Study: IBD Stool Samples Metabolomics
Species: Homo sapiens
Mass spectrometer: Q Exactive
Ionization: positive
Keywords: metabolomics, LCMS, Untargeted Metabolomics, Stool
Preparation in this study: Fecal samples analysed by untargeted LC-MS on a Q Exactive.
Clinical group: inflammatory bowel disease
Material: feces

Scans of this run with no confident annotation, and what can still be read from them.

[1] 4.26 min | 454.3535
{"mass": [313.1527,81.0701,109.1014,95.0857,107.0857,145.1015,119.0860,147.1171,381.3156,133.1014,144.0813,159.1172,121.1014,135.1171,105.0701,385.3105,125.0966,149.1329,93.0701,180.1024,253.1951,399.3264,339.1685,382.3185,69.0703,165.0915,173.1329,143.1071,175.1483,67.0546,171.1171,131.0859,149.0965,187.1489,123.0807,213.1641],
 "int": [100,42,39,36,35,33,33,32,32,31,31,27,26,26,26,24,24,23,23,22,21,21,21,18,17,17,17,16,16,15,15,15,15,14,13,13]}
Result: Ion formula C26H48NO5+; adduct and structure open.
Fragment ions: 213.1641: C16H21+ | 187.1489: C14H19+ | 180.1024: C10H14NO2+ | 175.1483: C13H19+ | 173.1329: C13H17+ | 171.1171: C13H15+ | 165.0915: C10H13O2+ | 159.1172: C12H15+ | 149.1329: C11H17+ | 149.0965: C10H13O+ | 147.1171: C11H15+ | 145.1015: C11H13+ | 143.1071: C8H15O2+ | 135.1171: C10H15+ | 133.1014: C10H13+ | 131.0859: C10H11+ | 125.0966: C8H13O+ | 123.0807: C8H11O+ | 121.1014: C9H13+ | 119.0860: C9H11+ | 109.1014: C8H13+ | 107.0857: C8H11+ | 105.0701: C8H9+ | 95.0857: C7H11+ | 93.0701: C7H9+ | 81.0701: C6H9+ | 69.0703: C5H9+ | 67.0546: C5H7+

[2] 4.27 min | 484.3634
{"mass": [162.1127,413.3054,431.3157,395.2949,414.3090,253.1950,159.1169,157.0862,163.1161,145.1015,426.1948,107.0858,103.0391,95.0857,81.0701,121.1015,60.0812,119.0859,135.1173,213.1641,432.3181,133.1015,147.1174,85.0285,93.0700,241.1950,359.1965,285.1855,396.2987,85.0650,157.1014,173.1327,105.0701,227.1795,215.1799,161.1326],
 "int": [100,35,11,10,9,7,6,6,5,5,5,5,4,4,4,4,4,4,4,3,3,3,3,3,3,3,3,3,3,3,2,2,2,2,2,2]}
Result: Tentative composition C27H50NO6+. Class: Steroids and steroid derivatives.
Fragment ions: 431.3157: C27H43O4+ (loss of 2 H2O + NH3) | 413.3054: C27H41O3+ (loss of H9NO3) | 395.2949: C27H39O2+ (loss of H11NO4) | 253.1950: C19H25+ | 162.1127: C7H16NO3+ | 159.1169: C12H15+ | 157.0862: C8H13O3+ | 145.1015: C11H13+ | 121.1015: C9H13+ | 107.0858: C8H11+ | 103.0391: C4H7O3+ | 95.0857: C7H11+ | 81.0701: C6H9+

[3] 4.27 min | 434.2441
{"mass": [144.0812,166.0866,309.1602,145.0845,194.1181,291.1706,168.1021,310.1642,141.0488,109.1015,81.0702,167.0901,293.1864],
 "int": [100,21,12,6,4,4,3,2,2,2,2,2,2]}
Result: Tentative composition C26H32N3O3+. Another ion of the same compound would help confirm this.
Fragment ions: 309.1602: C19H21N2O2+ (loss of C7H11NO) | 291.1706: C16H23N2O3+ (loss of C10H9N) | 194.1181: C11H16NO2+ | 166.0866: C9H12NO2+ | 144.0812: C10H10N+

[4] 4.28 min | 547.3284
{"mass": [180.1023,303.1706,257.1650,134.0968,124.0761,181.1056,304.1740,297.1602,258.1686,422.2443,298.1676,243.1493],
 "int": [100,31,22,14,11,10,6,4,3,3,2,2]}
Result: Tentative composition C32H43N4O4+.
Fragment ions: 303.1706: C17H23N2O3+ | 257.1650: C16H21N2O+ | 180.1023: C10H14NO2+ | 134.0968: C9H12N+ | 124.0761: C7H10NO+

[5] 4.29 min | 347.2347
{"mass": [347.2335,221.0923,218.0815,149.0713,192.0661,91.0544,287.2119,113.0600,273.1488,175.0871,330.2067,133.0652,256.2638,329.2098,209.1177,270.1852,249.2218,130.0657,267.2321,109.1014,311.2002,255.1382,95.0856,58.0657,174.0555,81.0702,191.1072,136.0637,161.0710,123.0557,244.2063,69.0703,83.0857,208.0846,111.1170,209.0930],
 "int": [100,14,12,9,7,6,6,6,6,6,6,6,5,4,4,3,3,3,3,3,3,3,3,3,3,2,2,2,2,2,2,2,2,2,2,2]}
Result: C20H31N2O3+; most likely C20H30N2O3 as [M+H]+. No structure assigned.
Fragment ions: 347.2335: C20H31N2O3+ (precursor) | 330.2067: C20H28NO3+ (loss of NH3) | 287.2119: C18H27N2O+ (loss of C2H4O2) | 273.1488: C17H21O3+ (loss of C3H10N2) | 270.1852: C18H24NO+ (loss of C2H7NO2) | 255.1382: C17H19O2+ (loss of C3H12N2O) | 249.2218: C17H29O+ (loss of C3H2N2O2) | 244.2063: C17H26N+ (loss of C3H5NO3) | 221.0923: C11H13N2O3+ (loss of C9H18) | 218.0815: C12H12NO3+ (loss of C8H19N) | 209.1177: C12H17O3+ (loss of C8H14N2) | 209.0930: C10H13N2O3+ (loss of C10H18) | 208.0846: C10H12N2O3+• | 192.0661: C10H10NO3+ (loss of C10H21N) | 191.1072: C12H15O2+ (loss of C8H16N2O) | 175.0871: C10H11N2O+ (loss of C10H20O2) | 174.0555: C10H8NO2+ (loss of C10H23NO) | 161.0710: C9H9N2O+ (loss of C11H22O2) | 149.0713: C8H9N2O+ (loss of C12H22O2) | 136.0637: C7H8N2O+• | 133.0652: C9H9O+ | 130.0657: C9H8N+ | 123.0557: C6H7N2O+ | 113.0600: C6H9O2+ | 111.1170: C8H15+ | 109.1014: C8H13+ | 95.0856: C7H11+ | 91.0544: C7H7+ | 83.0857: C6H11+ | 81.0702: C6H9+ | 69.0703: C5H9+ | 58.0657: C3H8N+

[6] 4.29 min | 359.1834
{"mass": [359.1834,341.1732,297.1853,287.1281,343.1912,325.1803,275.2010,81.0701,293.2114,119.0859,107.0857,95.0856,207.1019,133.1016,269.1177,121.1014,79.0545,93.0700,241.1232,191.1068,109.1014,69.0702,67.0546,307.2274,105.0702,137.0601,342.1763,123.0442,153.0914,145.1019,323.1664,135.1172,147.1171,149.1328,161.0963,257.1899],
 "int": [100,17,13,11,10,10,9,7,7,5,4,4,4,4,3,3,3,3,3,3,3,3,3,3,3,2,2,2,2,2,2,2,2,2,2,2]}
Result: C19H28NaO5+; most likely C19H28O5 as [M+Na]+. No structure assigned.
Fragment ions: 359.1834: C19H28NaO5+ (precursor) | 341.1732: C19H26NaO4+ (loss of H2O) | 275.2010: C18H27O2+ (loss of CHNaO3) | 257.1899: C18H25O+ (loss of CH3NaO4) | 241.1232: C16H17O2+ (loss of C3H11NaO3) | 207.1019: C12H15O3+ (loss of C7H13NaO2) | 191.1068: C12H15O2+ (loss of C7H13NaO3) | 161.0963: C11H13O+ (loss of C8H15NaO4) | 153.0914: C9H13O2+ | 149.1328: C11H17+ | 147.1171: C11H15+ | 145.1019: C11H13+ | 137.0601: C8H9O2+ | 135.1172: C10H15+ | 133.1016: C10H13+ | 123.0442: C7H7O2+ | 121.1014: C9H13+ | 119.0859: C9H11+ | 109.1014: C8H13+ | 107.0857: C8H11+ | 105.0702: C8H9+ | 95.0856: C7H11+ | 93.0700: C7H9+ | 81.0701: C6H9+ | 79.0545: C6H7+ | 69.0702: C5H9+ | 67.0546: C5H7+

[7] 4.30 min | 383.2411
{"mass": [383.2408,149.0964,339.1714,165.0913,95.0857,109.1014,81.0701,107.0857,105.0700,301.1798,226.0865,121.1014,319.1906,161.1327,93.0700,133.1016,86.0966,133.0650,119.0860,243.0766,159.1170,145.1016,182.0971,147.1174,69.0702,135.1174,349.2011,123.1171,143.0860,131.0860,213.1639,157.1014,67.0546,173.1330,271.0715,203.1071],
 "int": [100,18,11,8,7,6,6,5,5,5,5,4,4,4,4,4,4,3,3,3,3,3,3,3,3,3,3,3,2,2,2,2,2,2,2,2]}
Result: Low-mass fragments fit 173.1330 C13H17+, 161.1327 C12H17+, 159.1170 C12H15+, 157.1014 C12H13+, 149.0964 C10H13O+, 147.1174 C11H15+, 145.1016 C11H13+, 143.0860 C11H11+, 135.1174 C10H15+, 133.1016 C10H13+, 131.0860 C10H11+, 123.1171 C9H15+, 121.1014 C9H13+, 119.0860 C9H11+, 109.1014 C8H13+, 107.0857 C8H11+, 105.0700 C8H9+, 95.0857 C7H11+, 93.0700 C7H9+, 86.0966 C5H12N+, 81.0701 C6H9+, 69.0702 C5H9+, 67.0546 C5H7+.

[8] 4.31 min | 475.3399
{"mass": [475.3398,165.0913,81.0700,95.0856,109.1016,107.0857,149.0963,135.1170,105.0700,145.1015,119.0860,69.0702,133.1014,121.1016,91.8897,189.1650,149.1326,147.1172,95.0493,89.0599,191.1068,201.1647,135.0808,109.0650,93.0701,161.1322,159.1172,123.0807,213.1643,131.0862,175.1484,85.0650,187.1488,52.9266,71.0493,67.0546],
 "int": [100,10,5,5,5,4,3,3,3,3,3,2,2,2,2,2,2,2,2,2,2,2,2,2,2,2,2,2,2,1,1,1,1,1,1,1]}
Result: C27H48NaO5+; most likely C27H48O5 as [M+Na]+. No structure assigned.
Fragment ions: 475.3398: C27H48NaO5+ (precursor) | 213.1643: C16H21+ | 201.1647: C15H21+ | 191.1068: C12H15O2+ | 189.1650: C14H21+ | 187.1488: C14H19+ | 175.1484: C13H19+ | 165.0913: C10H13O2+ | 161.1322: C12H17+ | 159.1172: C12H15+ | 149.1326: C11H17+ | 149.0963: C10H13O+ | 147.1172: C11H15+ | 145.1015: C11H13+ | 135.1170: C10H15+ | 135.0808: C9H11O+ | 133.1014: C10H13+ | 131.0862: C10H11+ | 123.0807: C8H11O+ | 121.1016: C9H13+ | 119.0860: C9H11+ | 109.1016: C8H13+ | 109.0650: C7H9O+ | 107.0857: C8H11+ | 105.0700: C8H9+ | 95.0856: C7H11+ | 95.0493: C6H7O+ | 93.0701: C7H9+ | 85.0650: C5H9O+ | 81.0700: C6H9+ | 71.0493: C4H7O+ | 69.0702: C5H9+ | 67.0546: C5H7+
